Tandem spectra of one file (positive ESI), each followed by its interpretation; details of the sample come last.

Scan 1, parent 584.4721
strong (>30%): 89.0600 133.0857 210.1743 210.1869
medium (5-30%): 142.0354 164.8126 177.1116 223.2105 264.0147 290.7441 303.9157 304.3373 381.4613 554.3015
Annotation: Ion C30H66NO9+, likely [M+NH4]+ of C30H62O9; structure open. Retention time: 18.2 min. CE 30.

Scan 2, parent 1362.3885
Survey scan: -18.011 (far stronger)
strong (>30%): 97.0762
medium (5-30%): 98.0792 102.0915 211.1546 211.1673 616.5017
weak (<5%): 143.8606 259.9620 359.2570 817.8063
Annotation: Small ions: 102.0915 C5H12NO+, 97.0762 C5H9N2+. No confident formula. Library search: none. Retention time: 18.2 min. CE 30.

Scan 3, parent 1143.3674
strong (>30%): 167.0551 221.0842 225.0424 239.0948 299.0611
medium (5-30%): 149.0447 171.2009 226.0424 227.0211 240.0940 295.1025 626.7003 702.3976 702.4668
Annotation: Likely siloxane background ion. Estimated probability 0.95. Retention time: 18.2 min. CE 30.

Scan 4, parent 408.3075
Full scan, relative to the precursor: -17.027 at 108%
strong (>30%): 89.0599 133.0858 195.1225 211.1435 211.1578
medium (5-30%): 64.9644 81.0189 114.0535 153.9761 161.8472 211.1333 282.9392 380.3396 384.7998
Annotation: Small ions: 133.0858 C6H13O3+, 89.0599 C4H9O2+. No confident formula. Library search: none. Retention time: 18.3 min. CE 30.

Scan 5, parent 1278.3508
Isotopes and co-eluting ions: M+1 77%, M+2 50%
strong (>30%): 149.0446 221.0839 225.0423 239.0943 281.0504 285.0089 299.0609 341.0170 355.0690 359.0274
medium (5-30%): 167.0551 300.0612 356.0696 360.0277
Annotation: Small ions: 149.0446 C5H9O5+. No confident formula. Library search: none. Retention time: 18.3 min. CE 30.

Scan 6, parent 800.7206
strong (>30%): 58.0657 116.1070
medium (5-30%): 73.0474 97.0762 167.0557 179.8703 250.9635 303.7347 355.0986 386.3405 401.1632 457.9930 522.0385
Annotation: Small ions: 116.1070 C6H14NO+, 97.0762 C5H9N2+. No confident formula. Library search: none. Retention time: 18.3 min. CE 30.

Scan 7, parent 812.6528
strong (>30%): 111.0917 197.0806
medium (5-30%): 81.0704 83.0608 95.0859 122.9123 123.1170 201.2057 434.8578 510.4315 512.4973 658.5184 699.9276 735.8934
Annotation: Small ions: 123.1170 C9H15+, 111.0917 C6H11N2+, 95.0859 C7H11+, 83.0608 C4H7N2+, 81.0704 C6H9+. No confident formula. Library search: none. Retention time: 18.3 min. CE 30.

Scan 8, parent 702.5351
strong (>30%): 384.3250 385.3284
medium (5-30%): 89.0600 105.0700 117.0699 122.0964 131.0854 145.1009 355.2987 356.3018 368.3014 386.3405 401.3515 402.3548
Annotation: Tentative composition C35H76NO12+. This spectrum alone may not be enough to confirm it. The spectrum may be mixed. Retention time: 18.3 min. CE 30.

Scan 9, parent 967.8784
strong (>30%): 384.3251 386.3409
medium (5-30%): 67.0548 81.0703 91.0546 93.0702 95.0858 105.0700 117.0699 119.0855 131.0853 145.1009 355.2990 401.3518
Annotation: Small ions: 145.1009 C11H13+, 131.0853 C10H11+, 119.0855 C9H11+, 117.0699 C9H9+, 105.0700 C8H9+, 95.0858 C7H11+, 93.0702 C7H9+, 91.0546 C7H7+, 81.0703 C6H9+, 67.0548 C5H7+. No confident formula. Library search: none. The spectrum may be mixed. Retention time: 18.3 min. CE 30.

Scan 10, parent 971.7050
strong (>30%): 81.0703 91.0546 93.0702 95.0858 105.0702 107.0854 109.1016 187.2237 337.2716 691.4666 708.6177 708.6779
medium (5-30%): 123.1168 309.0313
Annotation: Tentative composition C63H96NaO6+. Retention time: 18.3 min. CE 30.
Peaks:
- 708.6177 = C49H81NaO+•
- 337.2716 = C19H38NaO3+
- 123.1168 = C9H15+
- 109.1016 = C8H13+
- 107.0854 = C8H11+
- 105.0702 = C8H9+
- 95.0858 = C7H11+
- 93.0702 = C7H9+
- 91.0546 = C7H7+
- 81.0703 = C6H9+

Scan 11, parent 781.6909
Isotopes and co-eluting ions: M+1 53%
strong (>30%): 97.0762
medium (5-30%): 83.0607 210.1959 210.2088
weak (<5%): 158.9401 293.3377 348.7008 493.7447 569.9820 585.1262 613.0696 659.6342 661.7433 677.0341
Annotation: Small ions: 97.0762 C5H9N2+, 83.0607 C4H7N2+. No confident formula. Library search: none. Retention time: 18.3 min. CE 30.

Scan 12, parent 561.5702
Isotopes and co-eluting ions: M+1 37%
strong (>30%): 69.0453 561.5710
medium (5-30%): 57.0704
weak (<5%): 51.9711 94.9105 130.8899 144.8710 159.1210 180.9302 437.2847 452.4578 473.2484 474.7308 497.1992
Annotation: Small ions: 69.0453 C3H5N2+, 57.0704 C4H9+. Ranked ion formulas (unconfirmed): C37H73N2O+ 0.15. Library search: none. Retention time: 18.3 min. CE 30.

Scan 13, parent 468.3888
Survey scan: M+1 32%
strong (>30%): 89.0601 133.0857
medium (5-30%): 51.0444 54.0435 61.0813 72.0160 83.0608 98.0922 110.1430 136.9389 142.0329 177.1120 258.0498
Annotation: Tentative composition C24H54NO7+. This spectrum alone may not be enough to confirm it. Estimated probability 0.82. Retention time: 18.3 min. CE 30.
Structure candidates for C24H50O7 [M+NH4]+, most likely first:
- CCCCCCCCCCOCC(C)OCC(C)OCCOCCOCCOCCO (in silico) 11%
- none of these 89%

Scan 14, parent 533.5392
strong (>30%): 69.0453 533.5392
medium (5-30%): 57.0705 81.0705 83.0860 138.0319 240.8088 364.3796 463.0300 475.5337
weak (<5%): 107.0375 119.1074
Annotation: Small ions: 83.0860 C6H11+, 69.0453 C3H5N2+. Ranked ion formulas (unconfirmed): C35H69N2O+ 0.16. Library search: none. Retention time: 18.3 min. CE 30.

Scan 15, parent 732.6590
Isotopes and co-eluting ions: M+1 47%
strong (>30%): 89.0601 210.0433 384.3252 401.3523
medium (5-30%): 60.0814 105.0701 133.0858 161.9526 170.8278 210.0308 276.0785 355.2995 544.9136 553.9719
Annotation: Small ions: 133.0858 C6H13O3+, 105.0701 C8H9+, 89.0601 C4H9O2+. No confident formula. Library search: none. Retention time: 18.3 min. CE 30.

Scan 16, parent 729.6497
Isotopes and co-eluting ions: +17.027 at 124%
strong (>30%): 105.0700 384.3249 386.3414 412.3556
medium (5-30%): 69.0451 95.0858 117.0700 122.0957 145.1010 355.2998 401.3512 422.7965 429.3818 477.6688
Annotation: Small ions: 145.1010 C11H13+, 117.0700 C9H9+, 105.0700 C8H9+, 95.0858 C7H11+, 69.0451 C3H5N2+. Ranked ion formulas (unconfirmed): C46H85N2O4+ 0.44. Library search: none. Retention time: 18.4 min. CE 30.

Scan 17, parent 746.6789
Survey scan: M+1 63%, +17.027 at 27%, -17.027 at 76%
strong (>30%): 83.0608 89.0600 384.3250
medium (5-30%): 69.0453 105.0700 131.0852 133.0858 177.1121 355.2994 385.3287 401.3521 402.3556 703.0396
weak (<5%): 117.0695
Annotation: Small ions: 133.0858 C6H13O3+, 131.0852 C10H11+, 105.0700 C8H9+, 89.0600 C4H9O2+, 83.0608 C4H7N2+. No confident formula. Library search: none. Retention time: 18.4 min. CE 30.

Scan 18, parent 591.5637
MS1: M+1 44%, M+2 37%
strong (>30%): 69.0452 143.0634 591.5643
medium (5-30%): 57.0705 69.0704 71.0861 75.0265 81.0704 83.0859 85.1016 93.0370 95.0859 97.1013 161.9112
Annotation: Small ions: 97.1013 C7H13+, 95.0859 C7H11+, 85.1016 C6H13+, 83.0859 C6H11+, 81.0704 C6H9+, 71.0861 C5H11+, 69.0704 C5H9+, 69.0452 C3H5N2+. No confident formula. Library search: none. Retention time: 18.4 min. CE 30.

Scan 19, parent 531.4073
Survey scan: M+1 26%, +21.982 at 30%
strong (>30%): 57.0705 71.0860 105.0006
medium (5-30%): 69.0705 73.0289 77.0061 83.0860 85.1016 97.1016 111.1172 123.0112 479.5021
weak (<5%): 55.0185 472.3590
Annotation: Likely CCCCCCCCCCCCOC(=O)CCSCCC(=O)OCCCCCCC(O)CCCCC or a close isomer (C30H58O5S, [M+H]+). Likely class: Carboxylic acids and derivatives. Estimated probability 0.85. Retention time: 18.4 min. CE 30.
Peaks:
- 123.0112 = C3H7O3S+
- 111.1172 = C8H15+
- 105.0006 = C3H5O2S+
- 97.1016 = C7H13+
- 85.1016 = C6H13+
- 83.0860 = C6H11+
- 77.0061 = C2H5OS+
- 73.0289 = C3H5O2+
- 71.0860 = C5H11+
- 69.0705 = C5H9+
- 57.0705 = C4H9+
- 55.0185 = C3H3O+
Structure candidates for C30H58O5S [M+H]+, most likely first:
- Didodecyl 3,3'-sulphinylbispropionate, CCCCCCCCCCCCOC(=O)CC[S+]([O-])CCC(=O)OCCCCCCCCCCCC 30%
- CCCCCCCCCCCCOC(=O)CCSCCC(=O)OCCCCCCC(O)CCCCC 5%
- CCCCCCCCCCCCOC(=O)CCSCC(O)C(=O)OCCCCCCCCCCCC 4%
- CC(C)CCCCCCCCCOC(=O)CC[S+]([O-])CCC(=O)OCCCCCCCCCC(C)C (in silico) 3%
- CCCCCCCCCCCCOC(=O)CCSCCC(=O)OCCCCCCCCCCCCO (in silico) 3%
- none of these 55%

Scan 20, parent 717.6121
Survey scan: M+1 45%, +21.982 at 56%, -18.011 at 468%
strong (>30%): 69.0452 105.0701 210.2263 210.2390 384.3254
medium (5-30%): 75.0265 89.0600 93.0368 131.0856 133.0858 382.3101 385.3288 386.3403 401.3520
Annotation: Small ions: 133.0858 C6H13O3+, 131.0856 C10H11+, 105.0701 C8H9+, 89.0600 C4H9O2+, 69.0452 C3H5N2+. No confident formula. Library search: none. Retention time: 18.4 min. CE 30.

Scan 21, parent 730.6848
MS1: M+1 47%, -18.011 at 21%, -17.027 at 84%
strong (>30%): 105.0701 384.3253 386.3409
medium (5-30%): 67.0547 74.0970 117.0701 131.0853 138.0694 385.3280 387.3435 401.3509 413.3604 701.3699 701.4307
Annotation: Small ions: 131.0853 C10H11+, 117.0701 C9H9+, 105.0701 C8H9+, 74.0970 C4H12N+, 67.0547 C5H7+. No confident formula. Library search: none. Retention time: 18.4 min. CE 30.

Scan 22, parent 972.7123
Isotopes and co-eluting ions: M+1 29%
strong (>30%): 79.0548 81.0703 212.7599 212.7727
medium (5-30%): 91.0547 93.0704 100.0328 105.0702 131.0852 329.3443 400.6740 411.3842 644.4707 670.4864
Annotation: Small ions: 131.0852 C10H11+, 105.0702 C8H9+, 93.0704 C7H9+, 91.0547 C7H7+, 81.0703 C6H9+, 79.0548 C6H7+. No confident formula. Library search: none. Retention time: 18.4 min. CE 30.

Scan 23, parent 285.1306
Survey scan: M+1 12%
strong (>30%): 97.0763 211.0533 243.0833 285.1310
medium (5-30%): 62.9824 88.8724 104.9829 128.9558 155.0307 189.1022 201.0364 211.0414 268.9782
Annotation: Losses from the precursor: C3H6 to 243.0833. Small ions: 97.0763 C5H9N2+. No confident formula. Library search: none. Retention time: 18.4 min. CE 30.

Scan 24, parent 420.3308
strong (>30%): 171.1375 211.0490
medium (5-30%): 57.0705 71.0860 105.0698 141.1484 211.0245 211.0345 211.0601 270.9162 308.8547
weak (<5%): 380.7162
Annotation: Likely Triethylene glycol bis(2-ethylhexanoate), CCCCC(CC)C(=O)OCCOCCOCCOC(=O)C(CC)CCCC or a close isomer (C22H42O6, [M+NH4]+). Estimated probability 0.74. Retention time: 18.4 min. CE 30.
Peaks:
- 171.1375 = C10H19O2+
- 105.0698 = C8H9+
- 71.0860 = C5H11+
- 57.0705 = C4H9+
Structure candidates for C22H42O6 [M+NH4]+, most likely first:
- Triethylene glycol bis(2-ethylhexanoate), CCCCC(CC)C(=O)OCCOCCOCCOC(=O)C(CC)CCCC 25%
- 2-[2-(2-octanoyloxyethoxy)ethoxy]ethyl octanoate, CCCCCCCC(=O)OCCOCCOCCOC(=O)CCCCCCC 3%
- CCCC(CCC)C(=O)OCCOCCOCCOC(=O)C(CCC)CCC (in silico) 3%
- none of these 69%

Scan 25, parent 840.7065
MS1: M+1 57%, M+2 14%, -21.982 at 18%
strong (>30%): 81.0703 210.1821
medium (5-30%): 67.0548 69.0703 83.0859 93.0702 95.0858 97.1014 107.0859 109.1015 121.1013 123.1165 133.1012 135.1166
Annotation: Tentative composition C53H94NO6+. Estimated probability 0.57. Retention time: 18.4 min. CE 30.
Peaks:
- 135.1166 = C10H15+
- 133.1012 = C10H13+
- 123.1165 = C9H15+
- 121.1013 = C9H13+
- 109.1015 = C8H13+
- 107.0859 = C8H11+
- 97.1014 = C7H13+
- 95.0858 = C7H11+
- 93.0702 = C7H9+
- 83.0859 = C6H11+
- 81.0703 = C6H9+
- 69.0703 = C5H9+
- 67.0548 = C5H7+

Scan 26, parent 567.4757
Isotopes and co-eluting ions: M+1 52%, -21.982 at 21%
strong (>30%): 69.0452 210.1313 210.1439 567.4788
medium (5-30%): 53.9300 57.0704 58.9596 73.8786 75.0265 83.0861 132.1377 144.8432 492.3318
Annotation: Small ions: 69.0452 C3H5N2+, 57.0704 C4H9+. No confident formula. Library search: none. Retention time: 18.4 min. CE 30.

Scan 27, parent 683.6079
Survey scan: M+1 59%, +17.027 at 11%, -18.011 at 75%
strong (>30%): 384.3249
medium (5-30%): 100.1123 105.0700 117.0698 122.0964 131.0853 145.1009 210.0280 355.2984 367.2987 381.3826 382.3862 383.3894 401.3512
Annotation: Small ions: 145.1009 C11H13+, 131.0853 C10H11+, 122.0964 C8H12N+, 117.0698 C9H9+, 105.0700 C8H9+, 100.1123 C6H14N+. No confident formula. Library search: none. Retention time: 18.4 min. CE 30.

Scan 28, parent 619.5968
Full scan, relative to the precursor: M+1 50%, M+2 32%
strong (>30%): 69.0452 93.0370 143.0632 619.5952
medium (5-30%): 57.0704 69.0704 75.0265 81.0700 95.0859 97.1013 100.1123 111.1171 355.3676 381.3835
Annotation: Small ions: 111.1171 C8H15+, 100.1123 C6H14N+, 97.1013 C7H13+, 95.0859 C7H11+, 81.0700 C6H9+, 69.0704 C5H9+, 69.0452 C3H5N2+, 57.0704 C4H9+. No confident formula. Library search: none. Retention time: 18.4 min. CE 30.

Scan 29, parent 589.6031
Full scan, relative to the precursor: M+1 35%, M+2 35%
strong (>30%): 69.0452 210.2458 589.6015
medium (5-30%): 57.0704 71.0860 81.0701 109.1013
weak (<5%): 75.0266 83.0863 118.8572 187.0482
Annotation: Small ions: 109.1013 C8H13+, 81.0701 C6H9+, 71.0860 C5H11+, 69.0452 C3H5N2+, 57.0704 C4H9+. No confident formula. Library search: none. Retention time: 18.4 min. CE 30.

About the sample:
Acquired on: Thermo Q Exactive HF-X Orbitrap
Preparation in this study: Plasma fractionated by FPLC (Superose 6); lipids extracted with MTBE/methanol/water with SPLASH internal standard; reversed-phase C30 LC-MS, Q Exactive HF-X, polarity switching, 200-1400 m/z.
Run details: run type: pooled QC; method: reversed phase C30, polarity switching; chromatography: Reversed phase; Thermo Accucore C30 (150 x 2.1 mm, 2.6 µm); material: Blood (plasma); sec fraction: QC Pool
Data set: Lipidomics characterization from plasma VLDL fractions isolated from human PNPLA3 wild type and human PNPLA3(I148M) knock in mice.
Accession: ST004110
